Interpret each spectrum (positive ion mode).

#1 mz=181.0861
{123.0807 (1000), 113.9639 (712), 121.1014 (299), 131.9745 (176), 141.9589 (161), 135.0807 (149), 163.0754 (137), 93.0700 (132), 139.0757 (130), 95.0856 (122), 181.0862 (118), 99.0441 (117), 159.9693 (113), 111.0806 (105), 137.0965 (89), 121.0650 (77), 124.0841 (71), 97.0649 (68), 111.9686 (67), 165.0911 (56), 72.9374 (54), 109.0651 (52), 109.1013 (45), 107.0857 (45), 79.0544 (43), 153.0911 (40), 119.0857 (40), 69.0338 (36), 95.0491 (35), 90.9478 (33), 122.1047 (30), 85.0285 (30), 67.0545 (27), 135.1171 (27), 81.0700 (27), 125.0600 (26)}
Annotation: Best ion formula, uncertain: C10H13O3+. tR 148 s.
Annotated peaks: 181.0862 C10H13O3+ (precursor) | 163.0754 C10H11O2+ loss of H2O | 153.0911 C9H13O2+ loss of CO | 139.0757 C8H11O2+ loss of C2H2O | 135.0807 C9H11O+ loss of CH2O2 | 121.0650 C8H9O+ loss of C2H4O2 | 111.0806 C7H11O+ loss of C3H2O2 | 109.1013 C8H13+ loss of C2O3 | 109.0651 C7H9O+ loss of C3H4O2 | 107.0857 C8H11+ loss of C2H2O3 | 99.0441 C5H7O2+ loss of C5H6O | 97.0649 C6H9O+ loss of C4H4O2 | 95.0856 C7H11+ loss of C3H2O3 | 93.0700 C7H9+ loss of C3H4O3 | 79.0544 C6H7+

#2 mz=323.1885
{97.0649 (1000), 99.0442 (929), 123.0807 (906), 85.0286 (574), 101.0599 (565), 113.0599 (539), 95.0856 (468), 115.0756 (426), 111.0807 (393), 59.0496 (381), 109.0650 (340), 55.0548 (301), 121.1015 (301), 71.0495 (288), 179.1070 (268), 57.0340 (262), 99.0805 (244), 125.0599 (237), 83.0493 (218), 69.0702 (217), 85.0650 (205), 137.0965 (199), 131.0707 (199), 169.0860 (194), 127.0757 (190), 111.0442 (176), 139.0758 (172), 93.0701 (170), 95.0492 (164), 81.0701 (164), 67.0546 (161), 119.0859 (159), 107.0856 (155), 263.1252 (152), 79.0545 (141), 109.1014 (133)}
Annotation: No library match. Tentative formulas, best first: C15H31O5S+ (score 0.18, explains 96%); C17H28N2O2P+ (score 0.09, explains 100%). Low-mass fragments fit 131.0707 C6H11O3+, 119.0859 C9H11+, 115.0756 C6H11O2+, 113.0599 C6H9O2+, 111.0807 C7H11O+, 111.0442 C6H7O2+, 109.1014 C8H13+, 109.0650 C7H9O+, 107.0856 C8H11+, 101.0599 C5H9O2+, 99.0805 C6H11O+, 99.0442 C5H7O2+, 97.0649 C6H9O+, 95.0856 C7H11+, 95.0492 C6H7O+, 93.0701 C7H9+, 85.0650 C5H9O+, 85.0286 C4H5O2+, 83.0493 C5H7O+, 81.0701 C6H9+, 79.0545 C6H7+, 71.0495 C4H7O+, 69.0702 C5H9+, 67.0546 C5H7+, 59.0496 C3H7O+, 57.0340 C3H5O+, 55.0548 C4H7+. tR 184 s.

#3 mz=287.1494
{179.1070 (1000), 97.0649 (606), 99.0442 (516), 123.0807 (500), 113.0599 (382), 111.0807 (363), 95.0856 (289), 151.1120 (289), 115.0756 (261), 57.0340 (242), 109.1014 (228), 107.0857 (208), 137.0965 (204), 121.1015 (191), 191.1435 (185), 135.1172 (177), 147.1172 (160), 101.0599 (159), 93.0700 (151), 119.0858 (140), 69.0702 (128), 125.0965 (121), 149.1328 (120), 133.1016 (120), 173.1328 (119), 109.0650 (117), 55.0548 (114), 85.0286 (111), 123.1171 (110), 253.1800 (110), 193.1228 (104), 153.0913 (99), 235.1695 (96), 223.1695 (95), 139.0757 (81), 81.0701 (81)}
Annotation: C14H23O6+; most likely C14H22O6 as [M+H]+. No structure assigned. tR 230 s.
Annotated peaks: 193.1228 C12H17O2+ loss of C2H6O4 | 191.1435 C13H19O+ loss of CH4O5 | 179.1070 C11H15O2+ | 173.1328 C13H17+ | 153.0913 C9H13O2+ | 151.1120 C10H15O+ | 149.1328 C11H17+ | 147.1172 C11H15+ | 139.0757 C8H11O2+ | 135.1172 C10H15+ | 133.1016 C10H13+ | 125.0965 C8H13O+ | 123.1171 C9H15+ | 119.0858 C9H11+ | 115.0756 C6H11O2+ | 113.0599 C6H9O2+ | 111.0807 C7H11O+ | 109.1014 C8H13+ | 109.0650 C7H9O+ | 107.0857 C8H11+ | 101.0599 C5H9O2+ | 99.0442 C5H7O2+ | 97.0649 C6H9O+ | 95.0856 C7H11+ | 93.0700 C7H9+ | 85.0286 C4H5O2+ | 81.0701 C6H9+ | 69.0702 C5H9+ | 57.0340 C3H5O+ | 55.0548 C4H7+

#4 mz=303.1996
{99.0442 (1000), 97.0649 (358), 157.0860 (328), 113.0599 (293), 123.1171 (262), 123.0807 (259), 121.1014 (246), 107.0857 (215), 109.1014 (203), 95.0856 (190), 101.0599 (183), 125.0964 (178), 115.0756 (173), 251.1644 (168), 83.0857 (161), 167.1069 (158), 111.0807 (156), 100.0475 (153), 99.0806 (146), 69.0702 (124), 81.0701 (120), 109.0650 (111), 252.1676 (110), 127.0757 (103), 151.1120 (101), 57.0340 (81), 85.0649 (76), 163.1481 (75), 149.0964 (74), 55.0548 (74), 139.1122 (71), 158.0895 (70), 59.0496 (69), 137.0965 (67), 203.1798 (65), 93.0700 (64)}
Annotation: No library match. Tentative formulas, best first: C16H31O3S+ (score 0.65, explains 92%). Assuming C16H31O3S+: fragments: 203.1798 C15H23+, 167.1069 C10H15O2+, 163.1481 C12H19+, 157.0860 C8H13O3+, 151.1120 C10H15O+, 149.0964 C10H13O+, 139.1122 C9H15O+, 127.0757 C7H11O2+, 125.0964 C8H13O+, 123.1171 C9H15+, 115.0756 C6H11O2+, 113.0599 C6H9O2+, 111.0807 C7H11O+, 109.1014 C8H13+, 109.0650 C7H9O+, 107.0857 C8H11+, 101.0599 C5H9O2+, 99.0806 C6H11O+, 99.0442 C5H7O2+, 97.0649 C6H9O+, 95.0856 C7H11+, 93.0700 C7H9+, 85.0649 C5H9O+, 83.0857 C6H11+, 81.0701 C6H9+, 69.0702 C5H9+, 59.0496 C3H7O+, 57.0340 C3H5O+, 55.0548 C4H7+. tR 254 s.

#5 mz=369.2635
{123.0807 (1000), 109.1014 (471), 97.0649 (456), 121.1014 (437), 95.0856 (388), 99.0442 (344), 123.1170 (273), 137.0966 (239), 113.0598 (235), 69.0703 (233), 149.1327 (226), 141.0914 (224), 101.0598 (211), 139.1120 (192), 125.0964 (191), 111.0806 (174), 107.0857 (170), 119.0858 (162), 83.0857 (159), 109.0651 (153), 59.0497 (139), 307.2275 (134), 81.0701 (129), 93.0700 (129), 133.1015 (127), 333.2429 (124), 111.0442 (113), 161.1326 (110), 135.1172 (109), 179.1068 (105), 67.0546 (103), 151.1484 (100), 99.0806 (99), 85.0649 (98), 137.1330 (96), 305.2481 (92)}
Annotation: C21H37O5+; most likely C21H36O5 as [M+H]+. No structure assigned. tR 299 s.
Annotated peaks: 333.2429 C21H33O3+ loss of 2 H2O | 307.2275 C19H31O3+ loss of C2H6O2 | 305.2481 C20H33O2+ loss of CH2O2 + H2O | 179.1068 C11H15O2+ | 161.1326 C12H17+ | 151.1484 C11H19+ | 149.1327 C11H17+ | 141.0914 C8H13O2+ | 139.1120 C9H15O+ | 137.1330 C10H17+ | 135.1172 C10H15+ | 133.1015 C10H13+ | 125.0964 C8H13O+ | 123.1170 C9H15+ | 119.0858 C9H11+ | 113.0598 C6H9O2+ | 111.0806 C7H11O+ | 111.0442 C6H7O2+ | 109.1014 C8H13+ | 109.0651 C7H9O+ | 107.0857 C8H11+ | 101.0598 C5H9O2+ | 99.0806 C6H11O+ | 99.0442 C5H7O2+ | 97.0649 C6H9O+ | 95.0856 C7H11+ | 93.0700 C7H9+ | 85.0649 C5H9O+ | 83.0857 C6H11+ | 81.0701 C6H9+ | 69.0703 C5H9+ | 67.0546 C5H7+ | 59.0497 C3H7O+

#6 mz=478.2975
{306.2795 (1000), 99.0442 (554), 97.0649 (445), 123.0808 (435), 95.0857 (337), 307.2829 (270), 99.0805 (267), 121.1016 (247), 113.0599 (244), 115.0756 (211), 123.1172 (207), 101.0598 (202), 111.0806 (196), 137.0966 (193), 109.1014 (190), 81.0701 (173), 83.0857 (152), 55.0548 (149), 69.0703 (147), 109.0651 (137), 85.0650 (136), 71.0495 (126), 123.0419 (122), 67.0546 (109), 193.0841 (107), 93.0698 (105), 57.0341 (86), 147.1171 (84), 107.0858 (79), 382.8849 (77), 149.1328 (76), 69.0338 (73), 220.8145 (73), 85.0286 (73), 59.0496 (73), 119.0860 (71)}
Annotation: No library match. Tentative formulas, best first: C30H40NO4+ (score 0.22, explains 95%). Low-mass fragments fit 149.1328 C11H17+, 147.1171 C11H15+, 123.1172 C9H15+, 119.0860 C9H11+, 115.0756 C6H11O2+, 113.0599 C6H9O2+, 111.0806 C7H11O+, 109.1014 C8H13+, 109.0651 C7H9O+, 107.0858 C8H11+, 101.0598 C5H9O2+, 99.0805 C6H11O+, 99.0442 C5H7O2+, 97.0649 C6H9O+, 95.0857 C7H11+, 93.0698 C7H9+, 85.0650 C5H9O+, 85.0286 C4H5O2+, 83.0857 C6H11+, 81.0701 C6H9+, 71.0495 C4H7O+, 69.0703 C5H9+, 69.0338 C4H5O+, 67.0546 C5H7+, 59.0496 C3H7O+, 57.0341 C3H5O+, 55.0548 C4H7+. tR 306 s.

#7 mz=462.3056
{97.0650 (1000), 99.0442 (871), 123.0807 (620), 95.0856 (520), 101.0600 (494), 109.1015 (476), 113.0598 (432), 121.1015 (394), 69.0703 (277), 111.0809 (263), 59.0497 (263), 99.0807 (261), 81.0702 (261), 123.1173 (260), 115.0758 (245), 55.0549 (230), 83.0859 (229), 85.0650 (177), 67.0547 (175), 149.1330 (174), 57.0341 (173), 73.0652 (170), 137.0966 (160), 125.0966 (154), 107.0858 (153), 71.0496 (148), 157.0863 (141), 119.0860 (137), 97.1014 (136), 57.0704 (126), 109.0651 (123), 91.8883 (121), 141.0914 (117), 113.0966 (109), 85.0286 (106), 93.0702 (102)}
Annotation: Best ion formula, uncertain: C23H44NO8+. tR 309 s.
Annotated peaks: 157.0863 C8H13O3+ | 149.1330 C11H17+ | 141.0914 C8H13O2+ | 125.0966 C8H13O+ | 123.1173 C9H15+ | 119.0860 C9H11+ | 115.0758 C6H11O2+ | 113.0966 C7H13O+ | 113.0598 C6H9O2+ | 111.0809 C7H11O+ | 109.1015 C8H13+ | 109.0651 C7H9O+ | 107.0858 C8H11+ | 101.0600 C5H9O2+ | 99.0807 C6H11O+ | 99.0442 C5H7O2+ | 97.1014 C7H13+ | 97.0650 C6H9O+ | 95.0856 C7H11+ | 93.0702 C7H9+ | 85.0650 C5H9O+ | 85.0286 C4H5O2+ | 83.0859 C6H11+ | 81.0702 C6H9+ | 73.0652 C4H9O+ | 71.0496 C4H7O+ | 69.0703 C5H9+ | 67.0547 C5H7+ | 59.0497 C3H7O+ | 57.0704 C4H9+ | 57.0341 C3H5O+ | 55.0549 C4H7+

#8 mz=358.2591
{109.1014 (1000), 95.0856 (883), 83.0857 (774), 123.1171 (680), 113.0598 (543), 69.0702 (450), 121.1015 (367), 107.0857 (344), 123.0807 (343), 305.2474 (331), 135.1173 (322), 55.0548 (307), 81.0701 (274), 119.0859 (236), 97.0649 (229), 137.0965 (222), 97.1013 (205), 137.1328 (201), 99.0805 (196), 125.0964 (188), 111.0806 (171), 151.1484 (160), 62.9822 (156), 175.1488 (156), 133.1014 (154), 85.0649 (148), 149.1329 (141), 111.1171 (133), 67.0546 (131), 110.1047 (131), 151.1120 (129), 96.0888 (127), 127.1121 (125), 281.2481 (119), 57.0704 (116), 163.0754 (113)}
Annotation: Best ion formula, uncertain: C19H36NO5+. tR 329 s.
Annotated peaks: 281.2481 C18H33O2+ loss of CH3NO3 | 175.1488 C13H19+ | 163.0754 C10H11O2+ | 151.1484 C11H19+ | 151.1120 C10H15O+ | 149.1329 C11H17+ | 137.1328 C10H17+ | 135.1173 C10H15+ | 133.1014 C10H13+ | 127.1121 C8H15O+ | 125.0964 C8H13O+ | 123.1171 C9H15+ | 119.0859 C9H11+ | 113.0598 C6H9O2+ | 111.1171 C8H15+ | 111.0806 C7H11O+ | 109.1014 C8H13+ | 107.0857 C8H11+ | 99.0805 C6H11O+ | 97.1013 C7H13+ | 97.0649 C6H9O+ | 95.0856 C7H11+ | 85.0649 C5H9O+ | 83.0857 C6H11+ | 81.0701 C6H9+ | 69.0702 C5H9+ | 67.0546 C5H7+ | 57.0704 C4H9+ | 55.0548 C4H7+

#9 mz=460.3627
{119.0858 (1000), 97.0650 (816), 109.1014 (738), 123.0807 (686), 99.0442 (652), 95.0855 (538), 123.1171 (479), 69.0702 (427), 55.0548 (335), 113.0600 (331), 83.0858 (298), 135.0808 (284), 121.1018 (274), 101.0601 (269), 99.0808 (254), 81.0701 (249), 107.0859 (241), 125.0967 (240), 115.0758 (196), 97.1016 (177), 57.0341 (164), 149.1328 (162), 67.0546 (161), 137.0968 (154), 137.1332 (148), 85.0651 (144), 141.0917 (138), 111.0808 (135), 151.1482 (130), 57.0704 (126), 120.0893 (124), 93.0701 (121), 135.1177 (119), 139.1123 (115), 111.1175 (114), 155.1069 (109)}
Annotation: Best ion formula, uncertain: C25H50NO6+. This ion alone may not settle the call. tR 331 s.
Annotated peaks: 155.1069 C9H15O2+ | 151.1482 C11H19+ | 149.1328 C11H17+ | 141.0917 C8H13O2+ | 139.1123 C9H15O+ | 137.1332 C10H17+ | 135.1177 C10H15+ | 135.0808 C9H11O+ | 125.0967 C8H13O+ | 123.1171 C9H15+ | 119.0858 C9H11+ | 115.0758 C6H11O2+ | 113.0600 C6H9O2+ | 111.1175 C8H15+ | 111.0808 C7H11O+ | 109.1014 C8H13+ | 107.0859 C8H11+ | 101.0601 C5H9O2+ | 99.0808 C6H11O+ | 99.0442 C5H7O2+ | 97.1016 C7H13+ | 97.0650 C6H9O+ | 95.0855 C7H11+ | 93.0701 C7H9+ | 85.0651 C5H9O+ | 83.0858 C6H11+ | 81.0701 C6H9+ | 69.0702 C5H9+ | 67.0546 C5H7+ | 57.0704 C4H9+ | 57.0341 C3H5O+ | 55.0548 C4H7+

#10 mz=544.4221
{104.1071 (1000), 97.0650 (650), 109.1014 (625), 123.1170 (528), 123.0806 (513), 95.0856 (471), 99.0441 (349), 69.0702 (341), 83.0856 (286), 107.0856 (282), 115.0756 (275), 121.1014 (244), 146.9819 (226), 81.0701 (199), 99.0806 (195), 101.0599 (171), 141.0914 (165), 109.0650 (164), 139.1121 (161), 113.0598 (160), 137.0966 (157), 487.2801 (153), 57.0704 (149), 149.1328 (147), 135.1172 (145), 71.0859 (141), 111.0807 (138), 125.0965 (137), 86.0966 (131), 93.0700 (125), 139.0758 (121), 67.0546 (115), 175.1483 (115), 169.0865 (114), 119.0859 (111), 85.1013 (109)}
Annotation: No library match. Tentative formulas, best first: C30H58NO7+ (score 0.75, explains 96%). Assuming C30H58NO7+: fragment formulas: 175.1483 C13H19+, 169.0865 C9H13O3+, 149.1328 C11H17+, 141.0914 C8H13O2+, 139.1121 C9H15O+, 139.0758 C8H11O2+, 135.1172 C10H15+, 125.0965 C8H13O+, 123.1170 C9H15+, 119.0859 C9H11+, 115.0756 C6H11O2+, 113.0598 C6H9O2+, 111.0807 C7H11O+, 109.1014 C8H13+, 109.0650 C7H9O+, 107.0856 C8H11+, 104.1071 C5H14NO+, 101.0599 C5H9O2+, 99.0806 C6H11O+, 99.0441 C5H7O2+, 97.0650 C6H9O+, 95.0856 C7H11+, 93.0700 C7H9+, 86.0966 C5H12N+, 85.1013 C6H13+, 83.0856 C6H11+, 81.0701 C6H9+, 71.0859 C5H11+, 69.0702 C5H9+, 67.0546 C5H7+, 57.0704 C4H9+. tR 349 s.

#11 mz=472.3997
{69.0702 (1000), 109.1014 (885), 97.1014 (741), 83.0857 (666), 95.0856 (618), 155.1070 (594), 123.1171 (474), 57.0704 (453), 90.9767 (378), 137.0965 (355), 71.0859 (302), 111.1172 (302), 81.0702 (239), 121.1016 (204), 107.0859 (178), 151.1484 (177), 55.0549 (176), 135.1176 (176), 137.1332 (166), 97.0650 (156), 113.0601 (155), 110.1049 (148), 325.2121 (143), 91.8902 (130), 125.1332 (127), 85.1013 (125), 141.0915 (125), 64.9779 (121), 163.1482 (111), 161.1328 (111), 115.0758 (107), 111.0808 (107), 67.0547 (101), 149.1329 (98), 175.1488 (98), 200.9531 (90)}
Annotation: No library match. Tentative formulas, best first: C27H54NO5+ (score 0.89, explains 95%). Assuming C27H54NO5+: main product ions: 175.1488 C13H19+, 163.1482 C12H19+, 161.1328 C12H17+, 155.1070 C9H15O2+, 151.1484 C11H19+, 149.1329 C11H17+, 141.0915 C8H13O2+, 137.1332 C10H17+, 135.1176 C10H15+, 125.1332 C9H17+, 123.1171 C9H15+, 115.0758 C6H11O2+, 113.0601 C6H9O2+, 111.1172 C8H15+, 111.0808 C7H11O+, 109.1014 C8H13+, 107.0859 C8H11+, 97.1014 C7H13+, 97.0650 C6H9O+, 95.0856 C7H11+, 85.1013 C6H13+, 83.0857 C6H11+, 81.0702 C6H9+, 71.0859 C5H11+, 69.0702 C5H9+, 67.0547 C5H7+, 57.0704 C4H9+, 55.0549 C4H7+. tR 401 s.

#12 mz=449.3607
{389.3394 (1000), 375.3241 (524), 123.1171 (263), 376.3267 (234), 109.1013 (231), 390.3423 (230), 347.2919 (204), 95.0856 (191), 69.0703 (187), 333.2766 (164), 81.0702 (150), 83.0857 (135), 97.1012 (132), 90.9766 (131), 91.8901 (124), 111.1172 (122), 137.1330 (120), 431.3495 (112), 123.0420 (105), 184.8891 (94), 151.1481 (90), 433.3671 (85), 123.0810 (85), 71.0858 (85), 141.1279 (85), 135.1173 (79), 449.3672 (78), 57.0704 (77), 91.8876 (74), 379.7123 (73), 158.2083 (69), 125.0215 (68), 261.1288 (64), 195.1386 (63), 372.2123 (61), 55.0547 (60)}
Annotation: C26H50NaO4+; most likely C26H50O4 as [M+Na]+. No structure assigned. This ion alone may not settle the call. tR 419 s.
Annotated peaks: 431.3495 C26H48NaO3+ loss of H2O | 389.3394 C24H46NaO2+ loss of C2H4O2 | 375.3241 C23H44NaO2+ loss of C3H6O2 | 347.2919 C21H40NaO2+ | 333.2766 C20H38NaO2+ | 195.1386 C12H19O2+ | 151.1481 C11H19+ | 141.1279 C9H17O+ | 137.1330 C10H17+ | 135.1173 C10H15+ | 125.0215 C4H6NaO3+ | 123.1171 C9H15+ | 123.0420 C5H8NaO2+ | 111.1172 C8H15+ | 109.1013 C8H13+ | 97.1012 C7H13+ | 95.0856 C7H11+ | 83.0857 C6H11+ | 81.0702 C6H9+ | 71.0858 C5H11+ | 69.0703 C5H9+ | 57.0704 C4H9+ | 55.0547 C4H7+

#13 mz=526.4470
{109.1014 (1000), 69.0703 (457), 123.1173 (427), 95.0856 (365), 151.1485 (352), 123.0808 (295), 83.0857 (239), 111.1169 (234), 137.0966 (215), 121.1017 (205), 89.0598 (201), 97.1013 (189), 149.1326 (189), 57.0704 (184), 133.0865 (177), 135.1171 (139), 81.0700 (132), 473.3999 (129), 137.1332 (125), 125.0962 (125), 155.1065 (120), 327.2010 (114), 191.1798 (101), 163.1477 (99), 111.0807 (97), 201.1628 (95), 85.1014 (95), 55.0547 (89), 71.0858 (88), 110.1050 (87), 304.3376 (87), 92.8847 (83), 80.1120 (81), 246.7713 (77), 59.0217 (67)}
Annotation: Best ion formula, uncertain: C31H60NO5+. tR 420 s.
Annotated peaks: 473.3999 C31H53O3+ loss of 2 H2O + NH3 | 191.1798 C14H23+ | 163.1477 C12H19+ | 155.1065 C9H15O2+ | 151.1485 C11H19+ | 149.1326 C11H17+ | 137.1332 C10H17+ | 135.1171 C10H15+ | 125.0962 C8H13O+ | 123.1173 C9H15+ | 111.1169 C8H15+ | 111.0807 C7H11O+ | 109.1014 C8H13+ | 97.1013 C7H13+ | 95.0856 C7H11+ | 85.1014 C6H13+ | 83.0857 C6H11+ | 81.0700 C6H9+ | 71.0858 C5H11+ | 69.0703 C5H9+ | 57.0704 C4H9+ | 55.0547 C4H7+

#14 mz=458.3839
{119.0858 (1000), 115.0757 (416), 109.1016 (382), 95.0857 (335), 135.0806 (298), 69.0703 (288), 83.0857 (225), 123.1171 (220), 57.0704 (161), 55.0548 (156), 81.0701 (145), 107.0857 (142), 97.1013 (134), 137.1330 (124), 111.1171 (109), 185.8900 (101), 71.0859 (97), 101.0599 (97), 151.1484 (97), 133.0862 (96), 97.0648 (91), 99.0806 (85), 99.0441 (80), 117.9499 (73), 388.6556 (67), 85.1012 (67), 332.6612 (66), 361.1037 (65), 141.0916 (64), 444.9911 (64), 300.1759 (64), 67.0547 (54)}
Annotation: C26H52NO5+; most likely C26H48O5 as [M+NH4]+. No structure assigned. tR 425 s.
Annotated peaks: 151.1484 C11H19+ | 141.0916 C8H13O2+ | 137.1330 C10H17+ | 135.0806 C9H11O+ | 123.1171 C9H15+ | 119.0858 C9H11+ | 115.0757 C6H11O2+ | 111.1171 C8H15+ | 109.1016 C8H13+ | 107.0857 C8H11+ | 101.0599 C5H9O2+ | 99.0806 C6H11O+ | 99.0441 C5H7O2+ | 97.1013 C7H13+ | 97.0648 C6H9O+ | 95.0857 C7H11+ | 85.1012 C6H13+ | 83.0857 C6H11+ | 81.0701 C6H9+ | 71.0859 C5H11+ | 69.0703 C5H9+ | 67.0547 C5H7+ | 57.0704 C4H9+ | 55.0548 C4H7+

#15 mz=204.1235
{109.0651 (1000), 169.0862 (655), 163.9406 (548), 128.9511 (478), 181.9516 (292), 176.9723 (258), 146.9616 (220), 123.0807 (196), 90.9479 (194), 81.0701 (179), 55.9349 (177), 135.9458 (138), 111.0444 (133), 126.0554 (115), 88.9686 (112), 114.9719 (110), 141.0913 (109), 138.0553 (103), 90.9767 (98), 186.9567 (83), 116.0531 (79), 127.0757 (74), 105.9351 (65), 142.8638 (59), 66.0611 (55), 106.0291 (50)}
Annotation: C9H18NO4+; most likely C9H14O4 as [M+NH4]+. No structure assigned. Some main peaks are unassigned, so the spectrum may be mixed. tR 539 s.

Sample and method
Species: Mus musculus
MS platform: Q Exactive
Preparation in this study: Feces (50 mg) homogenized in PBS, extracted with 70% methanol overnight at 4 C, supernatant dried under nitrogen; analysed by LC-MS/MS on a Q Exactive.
Material: feces
Treatment: mono-colonized with Prevotella copri
Dataset: Mono-Colonized GF Reporter Mice
